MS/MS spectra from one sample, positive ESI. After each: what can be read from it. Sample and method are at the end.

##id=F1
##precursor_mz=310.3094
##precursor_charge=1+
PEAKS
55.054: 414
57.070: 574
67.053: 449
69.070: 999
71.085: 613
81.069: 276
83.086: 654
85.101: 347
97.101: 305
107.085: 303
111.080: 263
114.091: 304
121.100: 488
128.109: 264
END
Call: Fragments: 83.086 C6H11+, 71.085 C5H11+, 69.070 C5H9+, 67.053 C5H7+, 57.070 C4H9+, 55.054 C4H7+. Likely formula C20H39NO ([M+H]+, ion C20H40NO+).

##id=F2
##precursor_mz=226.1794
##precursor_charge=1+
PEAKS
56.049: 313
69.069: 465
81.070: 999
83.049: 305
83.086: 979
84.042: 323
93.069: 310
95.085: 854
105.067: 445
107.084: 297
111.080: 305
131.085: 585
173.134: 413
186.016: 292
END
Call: Tentative composition C13H24NO2+.

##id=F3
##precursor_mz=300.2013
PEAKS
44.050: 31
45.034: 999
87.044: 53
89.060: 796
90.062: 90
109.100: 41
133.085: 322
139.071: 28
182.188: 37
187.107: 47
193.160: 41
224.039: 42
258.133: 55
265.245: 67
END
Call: Fragment formulas: 109.100 C8H13+, 89.060 C4H9O2+, 87.044 C4H7O2+, 45.034 C2H5O+. [M+NH4]+ of C12H26O7, probably Hexaethylene glycol, OCCOCCOCCOCCOCCOCCO.
Candidates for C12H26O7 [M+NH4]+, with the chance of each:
  Hexaethylene glycol, OCCOCCOCCOCCOCCOCCO 0.88
  not listed 0.12

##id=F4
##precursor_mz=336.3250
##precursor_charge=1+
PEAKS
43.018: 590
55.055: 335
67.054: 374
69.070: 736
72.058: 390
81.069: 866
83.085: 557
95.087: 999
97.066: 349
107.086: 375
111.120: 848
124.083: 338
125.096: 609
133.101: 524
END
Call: Fragment formulas: 125.096 C8H13O+, 81.069 C6H9+, 69.070 C5H9+, 43.018 C2H3O+. Tentative composition C22H42NO+.

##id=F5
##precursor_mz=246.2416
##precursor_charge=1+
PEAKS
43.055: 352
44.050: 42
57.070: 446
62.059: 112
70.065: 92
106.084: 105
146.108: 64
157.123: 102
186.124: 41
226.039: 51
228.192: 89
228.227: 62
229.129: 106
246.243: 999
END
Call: Likely formula C14H31NO2 ([M+H]+, ion C14H32NO2+).

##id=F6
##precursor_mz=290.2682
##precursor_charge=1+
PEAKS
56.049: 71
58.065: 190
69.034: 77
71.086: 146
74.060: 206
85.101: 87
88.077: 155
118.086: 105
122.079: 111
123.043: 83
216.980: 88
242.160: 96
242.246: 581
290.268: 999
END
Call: Fragment formulas: 242.246 C15H32NO+, 74.060 C3H8NO+, 58.065 C3H8N+. Likely formula C16H35NO3 ([M+H]+, ion C16H36NO3+).
Candidates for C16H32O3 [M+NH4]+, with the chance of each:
  hydroxyhexadecanoate, CCCCCCCCCCCCCCC(O)C(=O)O 0.07
  16-hydroxypalmitic acid, O=C(O)CCCCCCCCCCCCCCCO 0.04
  not listed 0.89

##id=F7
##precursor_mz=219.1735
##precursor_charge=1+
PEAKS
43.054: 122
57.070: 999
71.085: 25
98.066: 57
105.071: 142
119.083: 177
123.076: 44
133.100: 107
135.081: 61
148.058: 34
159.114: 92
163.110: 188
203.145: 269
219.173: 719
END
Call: Tentative composition C15H23O+. This spectrum alone may not be enough to confirm it.
Candidates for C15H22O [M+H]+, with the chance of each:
  3,5-Di-tert-butylbenzaldehyde, CC(C)(C)c1cc(C=O)cc(C(C)(C)C)c1 0.30
  not listed 0.70

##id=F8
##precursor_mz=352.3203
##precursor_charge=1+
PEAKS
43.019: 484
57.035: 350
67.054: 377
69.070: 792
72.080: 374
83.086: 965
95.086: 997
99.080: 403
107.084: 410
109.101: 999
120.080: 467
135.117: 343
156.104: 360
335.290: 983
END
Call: Fragments: 109.101 C8H13+, 95.086 C7H11+. Tentative composition C22H42NO2+.

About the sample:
Species: Homo sapiens
Instrument: 6545 Q-TOF LC/MS
Project: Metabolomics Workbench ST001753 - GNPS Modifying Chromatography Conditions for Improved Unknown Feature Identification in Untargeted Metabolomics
